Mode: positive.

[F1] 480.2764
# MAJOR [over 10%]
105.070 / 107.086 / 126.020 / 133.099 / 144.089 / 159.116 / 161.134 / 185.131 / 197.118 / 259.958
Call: Low-mass fragments fit 107.086 C8H11+, 105.070 C8H9+. Formula: undetermined. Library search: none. Elutes at 894 s.

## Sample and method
Listed for the study as a whole: rat, mouse
Acquired on: 6530 QTOF/MS
Preparation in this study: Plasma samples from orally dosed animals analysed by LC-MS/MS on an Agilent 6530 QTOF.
Material: plasma
Time: 4 h
Dataset: sildenafil oral dosing in vivo data at rat, mouse
Accession: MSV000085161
